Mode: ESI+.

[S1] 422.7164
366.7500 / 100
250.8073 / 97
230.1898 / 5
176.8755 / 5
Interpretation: Likely inorganic or metal-containing ion. RT = 982 s Collision energy 40.

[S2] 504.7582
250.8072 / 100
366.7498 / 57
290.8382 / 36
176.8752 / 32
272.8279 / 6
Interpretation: Likely inorganic or metal-containing ion. RT = 984 s Collision energy 40.

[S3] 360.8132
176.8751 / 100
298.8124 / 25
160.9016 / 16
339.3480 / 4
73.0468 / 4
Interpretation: Likely inorganic or metal-containing ion. RT = 973 s Collision energy 40.

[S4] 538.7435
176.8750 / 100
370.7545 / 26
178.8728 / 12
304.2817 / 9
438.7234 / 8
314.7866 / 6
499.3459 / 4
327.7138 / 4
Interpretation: Likely inorganic or metal-containing ion. RT = 978 s Collision energy 40.

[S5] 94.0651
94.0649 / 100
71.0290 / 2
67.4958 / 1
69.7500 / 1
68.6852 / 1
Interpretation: Ion formula probably C6H8N+. May be an in-source fragment. RT = 984 s Collision energy 40.

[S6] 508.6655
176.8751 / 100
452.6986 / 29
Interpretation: Likely inorganic or metal-containing ion. RT = 980 s Collision energy 40.

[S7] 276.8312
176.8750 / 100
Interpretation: Likely inorganic or metal-containing ion. RT = 974 s Collision energy 40.

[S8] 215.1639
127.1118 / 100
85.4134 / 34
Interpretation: Ion formula probably C12H23O3+. A better scan would help confirm this. The spectrum may be mixed. RT = 978 s Collision energy 40.
Fragment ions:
  m/z 127.1118 C8H15O+

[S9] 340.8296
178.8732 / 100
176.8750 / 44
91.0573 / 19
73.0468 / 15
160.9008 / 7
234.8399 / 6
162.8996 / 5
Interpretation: Likely inorganic or metal-containing ion. RT = 976 s Collision energy 40.

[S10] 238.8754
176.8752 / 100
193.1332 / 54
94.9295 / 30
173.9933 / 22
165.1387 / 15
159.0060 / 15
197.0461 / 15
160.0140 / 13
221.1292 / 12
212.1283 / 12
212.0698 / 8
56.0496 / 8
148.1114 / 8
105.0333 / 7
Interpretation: No formula scored well. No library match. The spectrum may be mixed. RT = 974 s Collision energy 40.

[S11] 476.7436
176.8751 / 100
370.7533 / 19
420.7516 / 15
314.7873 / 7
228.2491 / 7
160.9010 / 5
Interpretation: Likely inorganic or metal-containing ion. RT = 976 s Collision energy 40.

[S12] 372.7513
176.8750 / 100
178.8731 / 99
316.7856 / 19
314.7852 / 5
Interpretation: Likely inorganic or metal-containing ion. RT = 976 s Collision energy 40.

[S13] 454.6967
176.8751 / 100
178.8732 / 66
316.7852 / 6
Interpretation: Likely inorganic or metal-containing ion. RT = 977 s Collision energy 40.

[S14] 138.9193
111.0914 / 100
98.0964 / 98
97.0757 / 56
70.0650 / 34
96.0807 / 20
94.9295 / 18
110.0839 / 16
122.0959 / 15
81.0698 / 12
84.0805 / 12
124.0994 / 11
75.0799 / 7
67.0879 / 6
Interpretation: No formula scored well. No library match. The spectrum may be mixed. RT = 981 s Collision energy 40.

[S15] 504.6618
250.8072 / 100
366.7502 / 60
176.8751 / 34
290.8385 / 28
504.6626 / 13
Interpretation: Likely inorganic or metal-containing ion. RT = 982 s Collision energy 40.

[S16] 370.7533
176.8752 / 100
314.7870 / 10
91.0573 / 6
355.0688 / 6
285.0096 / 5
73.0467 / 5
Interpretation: Likely inorganic or metal-containing ion. RT = 974 s Collision energy 40.

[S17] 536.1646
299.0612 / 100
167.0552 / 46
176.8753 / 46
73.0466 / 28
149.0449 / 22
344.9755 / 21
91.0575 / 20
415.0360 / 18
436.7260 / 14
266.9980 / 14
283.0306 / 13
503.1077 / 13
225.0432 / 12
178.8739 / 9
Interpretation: Likely siloxane background ion. RT = 978 s Collision energy 40.

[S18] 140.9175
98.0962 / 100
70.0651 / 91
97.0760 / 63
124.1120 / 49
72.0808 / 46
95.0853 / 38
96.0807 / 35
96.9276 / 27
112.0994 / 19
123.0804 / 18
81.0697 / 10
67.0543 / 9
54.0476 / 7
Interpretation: No formula scored well. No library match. The spectrum may be mixed. RT = 975 s Collision energy 40.

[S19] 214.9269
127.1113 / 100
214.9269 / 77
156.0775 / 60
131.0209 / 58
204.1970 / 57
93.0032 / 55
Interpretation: Ion formula probably CH6KO6P2+. This ion alone may not settle the call. Much of the strong signal is not assigned to this ion. RT = 978 s Collision energy 40.

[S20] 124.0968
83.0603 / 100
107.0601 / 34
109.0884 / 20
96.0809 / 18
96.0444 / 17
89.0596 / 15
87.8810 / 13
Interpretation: Precursor loses H2O + NH3 to 89.0596. No formula scored well. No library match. RT = 980 s Collision energy 40.

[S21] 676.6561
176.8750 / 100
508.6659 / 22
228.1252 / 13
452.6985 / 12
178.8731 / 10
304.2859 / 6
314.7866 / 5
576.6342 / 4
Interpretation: Likely inorganic or metal-containing ion. RT = 981 s Collision energy 40.

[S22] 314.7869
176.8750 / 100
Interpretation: Likely inorganic or metal-containing ion. A better scan would help confirm this. RT = 983 s Collision energy 40.

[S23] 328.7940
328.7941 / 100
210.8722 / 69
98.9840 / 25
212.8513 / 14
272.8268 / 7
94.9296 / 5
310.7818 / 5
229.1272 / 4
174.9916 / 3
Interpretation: Likely inorganic or metal-containing ion. RT = 983 s Collision energy 40.

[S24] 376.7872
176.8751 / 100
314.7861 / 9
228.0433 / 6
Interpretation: Likely inorganic or metal-containing ion. RT = 974 s Collision energy 40.

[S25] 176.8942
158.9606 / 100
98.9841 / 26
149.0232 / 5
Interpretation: Likely inorganic or metal-containing ion. The spectrum may be mixed. RT = 979 s Collision energy 40.

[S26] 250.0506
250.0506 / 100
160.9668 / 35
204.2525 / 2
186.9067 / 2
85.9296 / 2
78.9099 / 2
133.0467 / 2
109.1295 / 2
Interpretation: Likely inorganic or metal-containing ion. RT = 979 s Collision energy 40.

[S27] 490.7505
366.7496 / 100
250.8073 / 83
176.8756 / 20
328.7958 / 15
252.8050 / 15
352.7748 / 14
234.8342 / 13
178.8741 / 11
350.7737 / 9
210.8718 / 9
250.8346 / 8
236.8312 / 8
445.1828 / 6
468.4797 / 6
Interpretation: Likely inorganic or metal-containing ion. RT = 980 s Collision energy 40.

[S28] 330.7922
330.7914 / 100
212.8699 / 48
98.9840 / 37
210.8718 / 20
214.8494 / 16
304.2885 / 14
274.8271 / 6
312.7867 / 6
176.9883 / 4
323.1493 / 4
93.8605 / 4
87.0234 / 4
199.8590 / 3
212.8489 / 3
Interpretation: Likely inorganic or metal-containing ion. RT = 981 s Collision energy 40.

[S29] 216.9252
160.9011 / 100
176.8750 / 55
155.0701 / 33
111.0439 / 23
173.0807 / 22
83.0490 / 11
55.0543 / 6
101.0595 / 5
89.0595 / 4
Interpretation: No formula scored well. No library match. The spectrum may be mixed. RT = 976 s Collision energy 40.

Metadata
Mass spectrometer: Thermo Q Exactive HF-X Orbitrap
Sample: run type: pooled QC; method: data-dependent MS/MS, positive mode; material: Brain; chromatography: HILIC; SeQuant ZIC- pHILIC (150 x 2.1mm,5um)
Data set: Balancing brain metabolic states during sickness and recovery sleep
